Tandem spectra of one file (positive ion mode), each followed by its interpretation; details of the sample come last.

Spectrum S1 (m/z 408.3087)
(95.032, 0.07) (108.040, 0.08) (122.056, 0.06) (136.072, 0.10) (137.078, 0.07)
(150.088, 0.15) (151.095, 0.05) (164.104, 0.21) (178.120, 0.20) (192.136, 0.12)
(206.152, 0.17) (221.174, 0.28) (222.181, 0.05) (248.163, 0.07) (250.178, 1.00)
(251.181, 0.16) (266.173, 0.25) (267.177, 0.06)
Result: Candidate ion formulas, none certain: C24H42NO4+ (score 0.72, explains 91%). Assuming C24H42NO4+: main product ions: 266.173 C15H24NO3+, 250.178 C15H24NO2+, 248.163 C15H22NO2+, 222.181 C14H24NO+, 221.174 C11H25O4+, 206.152 C13H20NO+, 192.136 C12H18NO+, 178.120 C11H16NO+, 164.104 C10H14NO+, 151.095 C6H15O4+, 137.078 C5H13O4+, 95.032 C2H7O4+. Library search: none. Eluted at 12.9 min.

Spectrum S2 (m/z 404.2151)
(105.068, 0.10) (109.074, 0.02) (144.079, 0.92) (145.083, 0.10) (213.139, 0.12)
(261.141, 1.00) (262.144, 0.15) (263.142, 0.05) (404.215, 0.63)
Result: Candidate ion formulas, none certain: C21H30N3O5+ (score 0.24, explains 98%). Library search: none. Eluted at 7.9 min.

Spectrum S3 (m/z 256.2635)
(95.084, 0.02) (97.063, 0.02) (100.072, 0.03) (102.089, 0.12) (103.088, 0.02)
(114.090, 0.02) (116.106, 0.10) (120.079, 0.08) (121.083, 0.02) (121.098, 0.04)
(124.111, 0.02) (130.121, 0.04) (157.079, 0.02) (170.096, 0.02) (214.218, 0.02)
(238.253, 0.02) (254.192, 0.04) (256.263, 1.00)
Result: C16H34NO+; most likely C16H33NO as [M+H]+. No structure assigned. Eluted at 12.1 min.

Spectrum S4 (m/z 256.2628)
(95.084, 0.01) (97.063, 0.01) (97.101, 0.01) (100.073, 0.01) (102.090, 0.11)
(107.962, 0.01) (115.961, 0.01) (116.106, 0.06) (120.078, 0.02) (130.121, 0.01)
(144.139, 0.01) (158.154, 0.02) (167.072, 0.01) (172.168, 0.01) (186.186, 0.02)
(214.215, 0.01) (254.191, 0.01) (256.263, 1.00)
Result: C16H34NO+; most likely C16H33NO as [M+H]+. No structure assigned. Likely class: Fatty Acyls. (p = 0.98). Eluted at 12.2 min.
Ranked candidates for C16H33NO [M+H]+: Palmitamide, CCCCCCCCCCCCCCCC(N)=O 0.10; N,N-dimethyltetradecanamide, CCCCCCCCCCCCCC(=O)N(C)C 0.05; N-methylpentadecanamide, CCCCCCCCCCCCCCC(=O)NC 0.04; other 0.81
Assigned peaks: m/z 95.084 C7H11+ (loss of C9H23NO); m/z 97.063 C6H9O+ (loss of C10H25N); m/z 97.101 C7H13+ (loss of C9H21NO); m/z 100.073 C5H10NO+ (loss of C11H24); m/z 102.090 C5H12NO+ (loss of C11H22); m/z 116.106 C6H14NO+ (loss of C10H20); m/z 130.121 C7H16NO+ (loss of C9H18); m/z 144.139 C8H18NO+ (loss of C8H16); m/z 158.154 C9H20NO+ (loss of C7H14); m/z 172.168 C10H22NO+ (loss of C6H12); m/z 214.215 C13H28NO+ (loss of C3H6); m/z 256.263 C16H34NO+ (precursor)

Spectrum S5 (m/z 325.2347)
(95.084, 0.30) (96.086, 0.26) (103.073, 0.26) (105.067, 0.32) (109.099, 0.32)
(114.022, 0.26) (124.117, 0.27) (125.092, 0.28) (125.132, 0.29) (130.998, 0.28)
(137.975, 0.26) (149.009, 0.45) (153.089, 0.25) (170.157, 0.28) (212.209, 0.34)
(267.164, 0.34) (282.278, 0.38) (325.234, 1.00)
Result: Best ion formula, uncertain: C17H34NaO4+. Another ion of the same compound would help confirm this. Much of the strong signal is not assigned to this ion. Eluted at 11.4 min.

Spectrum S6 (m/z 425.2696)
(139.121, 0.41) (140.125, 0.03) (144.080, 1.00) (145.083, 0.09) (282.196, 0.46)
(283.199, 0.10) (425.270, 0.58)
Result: The ion is C28H33N4+. Likely class: Indoles and derivatives. (p = 0.90). Eluted at 8.4 min.
Ranked candidates for C28H33N4 [M]+: CCCc1n(CCc2c[nH]c3ccccc23)c(C)c(C)[n+]1CCc1c[nH]c2ccccc12 0.20; other 0.80
Assigned peaks: m/z 139.121 C8H15N2+; m/z 144.080 C10H10N+; m/z 282.196 C18H24N3+ (loss of C10H9N); m/z 425.270 C28H33N4+ (precursor)

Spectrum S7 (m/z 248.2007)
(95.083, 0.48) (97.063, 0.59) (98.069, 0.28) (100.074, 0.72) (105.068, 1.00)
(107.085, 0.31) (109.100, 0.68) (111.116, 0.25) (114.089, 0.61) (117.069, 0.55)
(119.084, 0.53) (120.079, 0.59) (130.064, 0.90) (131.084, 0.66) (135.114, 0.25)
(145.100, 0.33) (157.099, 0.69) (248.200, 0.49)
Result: [M+H]+ of C16H25NO; best candidate, uncertain: 10-phenyldecanamide, NC(=O)CCCCCCCCCc1ccccc1. (p = 0.63). Eluted at 9.4 min.
Ranked candidates for C16H25NO [M+H]+: 10-phenyldecanamide, NC(=O)CCCCCCCCCc1ccccc1 0.63; other 0.37
Assigned peaks: m/z 95.083 C7H11+ (loss of C9H15NO); m/z 97.063 C6H9O+ (loss of C10H17N); m/z 100.074 C5H10NO+ (loss of C11H16); m/z 105.068 C8H9+ (loss of C8H17NO); m/z 107.085 C8H11+ (loss of C8H15NO); m/z 109.100 C8H13+ (loss of C8H13NO); m/z 111.116 C8H15+ (loss of C8H11NO); m/z 114.089 C6H12NO+ (loss of C10H14); m/z 117.069 C9H9+ (loss of C7H17NO); m/z 119.084 C9H11+ (loss of C7H15NO); m/z 120.079 C8H10N+ (loss of C8H16O); m/z 130.064 C9H8N+ (loss of C7H18O); m/z 131.084 C10H11+ (loss of C6H15NO); m/z 135.114 C10H15+ (loss of C6H11NO); m/z 145.100 C11H13+ (loss of C5H13NO); m/z 248.200 C16H26NO+ (precursor)

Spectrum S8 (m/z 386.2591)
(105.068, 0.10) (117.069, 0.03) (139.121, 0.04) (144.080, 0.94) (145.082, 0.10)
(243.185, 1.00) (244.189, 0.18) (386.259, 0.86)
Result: C26H32N3+; most likely C26H31N3 as [M+H]+. No structure assigned. (p = 0.71). Eluted at 8.5 min.
Assigned peaks: m/z 105.068 C8H9+; m/z 144.080 C10H10N+; m/z 243.185 C16H23N2+ (loss of C10H9N); m/z 386.259 C26H32N3+ (precursor)

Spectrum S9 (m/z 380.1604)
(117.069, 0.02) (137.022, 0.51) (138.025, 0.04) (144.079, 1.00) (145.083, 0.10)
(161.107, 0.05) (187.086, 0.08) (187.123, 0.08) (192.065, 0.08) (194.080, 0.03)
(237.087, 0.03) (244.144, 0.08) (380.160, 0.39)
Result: C21H22N3O4+; most likely C21H21N3O4 as [M+H]+. No structure assigned. (p = 0.86). Eluted at 7.7 min.
Ranked candidates for C21H21N3O4 [M+H]+: CC1OC(c2cccc(O)c2O)=NC1C(=O)NCCc1c[nH]c2ccccc12 (in silico) 0.13; other 0.87
Assigned peaks: m/z 137.022 C7H5O3+; m/z 144.079 C10H10N+; m/z 161.107 C10H13N2+; m/z 187.086 C11H11N2O+ (loss of C10H11NO3); m/z 187.123 C12H15N2+ (loss of C9H7NO4); m/z 192.065 C10H10NO3+ (loss of C11H12N2O); m/z 244.144 C14H18N3O+ (loss of C7H4O3); m/z 380.160 C21H22N3O4+ (precursor)

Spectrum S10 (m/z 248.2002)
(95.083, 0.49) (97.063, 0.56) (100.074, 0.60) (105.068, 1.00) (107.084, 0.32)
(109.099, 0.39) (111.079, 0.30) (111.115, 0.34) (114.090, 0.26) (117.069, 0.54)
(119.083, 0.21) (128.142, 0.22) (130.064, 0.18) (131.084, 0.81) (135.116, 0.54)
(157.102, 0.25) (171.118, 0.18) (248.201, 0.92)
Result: [M+H]+ of C16H25NO; best candidate, uncertain: 10-phenyldecanamide, NC(=O)CCCCCCCCCc1ccccc1. (p = 0.66). Eluted at 9.4 min.
Ranked candidates for C16H25NO [M+H]+: 10-phenyldecanamide, NC(=O)CCCCCCCCCc1ccccc1 0.66; other 0.34
Assigned peaks: m/z 95.083 C7H11+ (loss of C9H15NO); m/z 97.063 C6H9O+ (loss of C10H17N); m/z 100.074 C5H10NO+ (loss of C11H16); m/z 105.068 C8H9+ (loss of C8H17NO); m/z 107.084 C8H11+ (loss of C8H15NO); m/z 109.099 C8H13+ (loss of C8H13NO); m/z 111.079 C7H11O+ (loss of C9H15N); m/z 111.115 C8H15+ (loss of C8H11NO); m/z 114.090 C6H12NO+ (loss of C10H14); m/z 117.069 C9H9+ (loss of C7H17NO); m/z 119.083 C9H11+ (loss of C7H15NO); m/z 128.142 C8H18N+ (loss of C8H8O); m/z 130.064 C9H8N+ (loss of C7H18O); m/z 131.084 C10H11+ (loss of C6H15NO); m/z 135.116 C10H15+ (loss of C6H11NO); m/z 248.201 C16H26NO+ (precursor)

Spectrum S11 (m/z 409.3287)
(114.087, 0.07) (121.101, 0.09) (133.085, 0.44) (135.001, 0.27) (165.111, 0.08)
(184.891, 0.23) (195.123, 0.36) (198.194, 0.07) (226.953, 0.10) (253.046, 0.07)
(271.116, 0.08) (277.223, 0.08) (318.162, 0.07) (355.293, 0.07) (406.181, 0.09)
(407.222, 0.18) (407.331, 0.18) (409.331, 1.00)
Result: Precursor loses 3 H2O to 355.293. Small ions: 121.101 C9H13+. Formula: undetermined. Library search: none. Eluted at 14.6 min.

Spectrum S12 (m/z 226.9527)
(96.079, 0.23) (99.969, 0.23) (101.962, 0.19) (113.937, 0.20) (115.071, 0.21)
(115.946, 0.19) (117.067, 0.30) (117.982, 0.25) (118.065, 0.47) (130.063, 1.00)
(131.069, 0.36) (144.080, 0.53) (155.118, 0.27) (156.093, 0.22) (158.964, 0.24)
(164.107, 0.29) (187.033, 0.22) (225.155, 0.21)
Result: Formula: undetermined. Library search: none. Eluted at 14.8 min.

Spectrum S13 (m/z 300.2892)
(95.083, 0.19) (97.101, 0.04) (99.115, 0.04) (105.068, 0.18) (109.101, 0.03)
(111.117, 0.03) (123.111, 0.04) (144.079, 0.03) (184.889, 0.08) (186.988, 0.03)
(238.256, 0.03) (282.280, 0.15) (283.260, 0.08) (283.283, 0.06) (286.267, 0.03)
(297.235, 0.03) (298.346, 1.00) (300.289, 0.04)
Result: Best ion formula, uncertain: C18H38NO2+. Much of the strong signal is not assigned to this ion. Eluted at 11.7 min.

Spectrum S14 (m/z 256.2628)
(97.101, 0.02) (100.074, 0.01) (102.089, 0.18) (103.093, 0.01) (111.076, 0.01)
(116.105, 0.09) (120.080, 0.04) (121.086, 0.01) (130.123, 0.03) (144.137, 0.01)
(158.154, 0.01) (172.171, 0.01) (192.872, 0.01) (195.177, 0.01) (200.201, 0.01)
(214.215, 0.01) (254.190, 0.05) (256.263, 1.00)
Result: C16H34NO+; most likely C16H33NO as [M+H]+. No structure assigned. (p = 0.96). Eluted at 12.2 min.
Ranked candidates for C16H33NO [M+H]+: Palmitamide, CCCCCCCCCCCCCCCC(N)=O 0.10; N,N-dimethyltetradecanamide, CCCCCCCCCCCCCC(=O)N(C)C 0.05; N-methylpentadecanamide, CCCCCCCCCCCCCCC(=O)NC 0.04; other 0.81
Assigned peaks: m/z 97.101 C7H13+ (loss of C9H21NO); m/z 100.074 C5H10NO+ (loss of C11H24); m/z 102.089 C5H12NO+ (loss of C11H22); m/z 116.105 C6H14NO+ (loss of C10H20); m/z 130.123 C7H16NO+ (loss of C9H18); m/z 144.137 C8H18NO+ (loss of C8H16); m/z 158.154 C9H20NO+ (loss of C7H14); m/z 214.215 C13H28NO+ (loss of C3H6); m/z 256.263 C16H34NO+ (precursor)

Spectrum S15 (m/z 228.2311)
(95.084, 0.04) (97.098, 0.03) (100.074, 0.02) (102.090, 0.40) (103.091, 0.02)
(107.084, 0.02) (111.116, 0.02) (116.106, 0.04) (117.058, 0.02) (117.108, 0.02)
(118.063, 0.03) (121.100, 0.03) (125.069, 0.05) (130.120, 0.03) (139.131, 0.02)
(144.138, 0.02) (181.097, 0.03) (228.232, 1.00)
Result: C14H30NO+; most likely C14H29NO as [M+H]+. No structure assigned. (p = 0.83). Eluted at 10.9 min.
Ranked candidates for C14H29NO [M+H]+: NN-Dimethyllauramide, CCCCCCCCCCCC(=O)N(C)C 0.38; Tetradecanamide, CCCCCCCCCCCCCC(N)=O 0.07; other 0.55
Assigned peaks: m/z 95.084 C7H11+ (loss of C7H19NO); m/z 100.074 C5H10NO+ (loss of C9H20); m/z 102.090 C5H12NO+ (loss of C9H18); m/z 107.084 C8H11+ (loss of C6H19NO); m/z 111.116 C8H15+ (loss of C6H15NO); m/z 116.106 C6H14NO+ (loss of C8H16); m/z 121.100 C9H13+ (loss of C5H17NO); m/z 130.120 C7H16NO+ (loss of C7H14); m/z 144.138 C8H18NO+ (loss of C6H12); m/z 228.232 C14H30NO+ (precursor)

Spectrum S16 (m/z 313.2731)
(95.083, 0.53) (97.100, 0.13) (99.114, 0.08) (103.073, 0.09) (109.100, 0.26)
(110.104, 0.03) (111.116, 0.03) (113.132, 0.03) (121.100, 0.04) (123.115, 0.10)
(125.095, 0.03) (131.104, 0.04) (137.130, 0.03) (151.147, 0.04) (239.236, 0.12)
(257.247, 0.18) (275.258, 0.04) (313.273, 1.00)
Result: Probably MG 16:0, C19H38O4, as [M+H-H2O]+. (p = 0.72). Eluted at 12.6 min.
Assigned peaks: m/z 95.083 C7H11+; m/z 97.100 C7H13+; m/z 99.114 C7H15+; m/z 103.073 C5H11O2+; m/z 109.100 C8H13+; m/z 111.116 C8H15+; m/z 113.132 C8H17+; m/z 121.100 C9H13+ (loss of C10H24O3); m/z 123.115 C9H15+ (loss of C10H22O3); m/z 125.095 C8H13O+ (loss of C11H24O2); m/z 131.104 C7H15O2+ (loss of C12H22O); m/z 137.130 C10H17+ (loss of C9H20O3); m/z 151.147 C11H19+ (loss of C8H18O3); m/z 239.236 C16H31O+ (loss of C3H6O2); m/z 257.247 C16H33O2+ (loss of C3H4O); m/z 275.258 C16H35O3+ (loss of C3H2); m/z 313.273 C19H37O3+ (precursor)

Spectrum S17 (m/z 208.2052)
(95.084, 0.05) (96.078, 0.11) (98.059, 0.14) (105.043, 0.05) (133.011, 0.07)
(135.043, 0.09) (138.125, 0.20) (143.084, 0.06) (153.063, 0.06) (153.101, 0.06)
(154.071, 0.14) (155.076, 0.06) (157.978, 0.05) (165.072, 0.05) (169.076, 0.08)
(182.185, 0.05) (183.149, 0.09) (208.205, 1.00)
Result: Best ion formula, uncertain: C14H26N+. Eluted at 7.5 min.

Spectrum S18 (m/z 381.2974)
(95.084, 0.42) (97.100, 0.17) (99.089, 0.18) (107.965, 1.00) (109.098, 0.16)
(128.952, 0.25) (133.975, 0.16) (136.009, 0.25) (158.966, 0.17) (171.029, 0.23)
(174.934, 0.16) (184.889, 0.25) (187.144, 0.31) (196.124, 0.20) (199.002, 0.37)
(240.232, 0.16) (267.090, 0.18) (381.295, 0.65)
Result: The ion is C21H42NaO4+. Another ion of the same compound would help confirm this. Much of the strong signal is not assigned to this ion. Eluted at 13.4 min.

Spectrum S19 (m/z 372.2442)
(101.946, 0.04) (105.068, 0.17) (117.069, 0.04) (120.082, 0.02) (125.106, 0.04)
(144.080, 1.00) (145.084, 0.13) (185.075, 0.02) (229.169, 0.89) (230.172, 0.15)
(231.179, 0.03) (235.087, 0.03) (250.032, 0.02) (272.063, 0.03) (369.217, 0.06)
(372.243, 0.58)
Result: Best ion formula, uncertain: C25H30N3+. (p = 0.80). Eluted at 8.1 min.
Assigned peaks: m/z 105.068 C8H9+; m/z 144.080 C10H10N+; m/z 229.169 C15H21N2+ (loss of C10H9N); m/z 372.243 C25H30N3+ (precursor)

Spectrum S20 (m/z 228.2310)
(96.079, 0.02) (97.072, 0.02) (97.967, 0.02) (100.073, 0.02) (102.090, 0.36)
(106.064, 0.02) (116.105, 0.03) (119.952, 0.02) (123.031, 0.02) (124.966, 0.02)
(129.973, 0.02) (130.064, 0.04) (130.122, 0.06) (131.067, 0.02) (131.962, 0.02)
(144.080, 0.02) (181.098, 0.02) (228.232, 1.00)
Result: C14H30NO+; most likely C14H29NO as [M+H]+. No structure assigned. (p = 0.86). Eluted at 10.9 min.
Ranked candidates for C14H29NO [M+H]+: NN-Dimethyllauramide, CCCCCCCCCCCC(=O)N(C)C 0.38; Tetradecanamide, CCCCCCCCCCCCCC(N)=O 0.07; other 0.55
Assigned peaks: m/z 96.079 C6H10N+ (loss of C8H20O); m/z 100.073 C5H10NO+ (loss of C9H20); m/z 102.090 C5H12NO+ (loss of C9H18); m/z 116.105 C6H14NO+ (loss of C8H16); m/z 130.122 C7H16NO+ (loss of C7H14); m/z 228.232 C14H30NO+ (precursor)

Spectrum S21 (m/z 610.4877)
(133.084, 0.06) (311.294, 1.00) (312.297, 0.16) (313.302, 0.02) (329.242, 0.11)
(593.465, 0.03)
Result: [M+NH4]+ of C32H64O9; a weak lead is CCCCCCCCCCCCCCCCCC(=O)OCCOCCOCCOCCOCCOCCOCCO or something close to it. (p = 0.58). Eluted at 14.1 min.
Ranked candidates for C32H64O9 [M+NH4]+: CCCCCCCCCCCCCCCCCC(=O)OCCOCCOCCOCCOCCOCCOCCO 0.58; other 0.42
Assigned peaks: m/z 311.294 C20H39O2+; m/z 329.242 C22H33O2+

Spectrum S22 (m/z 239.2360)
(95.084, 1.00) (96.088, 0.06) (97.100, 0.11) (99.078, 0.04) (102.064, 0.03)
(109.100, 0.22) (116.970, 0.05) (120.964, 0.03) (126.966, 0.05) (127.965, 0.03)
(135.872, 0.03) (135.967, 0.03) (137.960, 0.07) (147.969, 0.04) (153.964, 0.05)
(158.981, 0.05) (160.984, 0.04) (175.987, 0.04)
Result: C16H31O+; most likely C16H30O as [M+H]+. No structure assigned. (p = 0.86). Eluted at 12.6 min.
Ranked candidates for C16H30O [M+H]+: Muscone, CC1CCCCCCCCCCCCC(=O)C1 0.33; CC1=CCC(CCC(C)CC(C)CO)C1(C)C 0.05; other 0.62
Assigned peaks: m/z 95.084 C7H11+ (loss of C9H20O); m/z 97.100 C7H13+ (loss of C9H18O); m/z 109.100 C8H13+ (loss of C8H18O)

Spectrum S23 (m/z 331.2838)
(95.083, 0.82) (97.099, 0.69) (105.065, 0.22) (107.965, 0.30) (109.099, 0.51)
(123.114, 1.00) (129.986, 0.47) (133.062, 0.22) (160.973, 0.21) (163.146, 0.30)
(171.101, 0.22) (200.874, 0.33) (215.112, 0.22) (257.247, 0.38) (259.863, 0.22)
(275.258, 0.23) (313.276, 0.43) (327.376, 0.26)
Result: Best ion formula, uncertain: C19H39O4+. Much of the strong signal is not assigned to this ion. Eluted at 12.5 min.

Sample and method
Organism or sample type: Xenorhabdus
Mass spectrometer: impact
Preparation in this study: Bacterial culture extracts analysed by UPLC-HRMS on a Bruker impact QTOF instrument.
Dataset: Xenorhabdus Photorhabdus GoetheUni
Tags: Xenorhabdus, Photorhabus
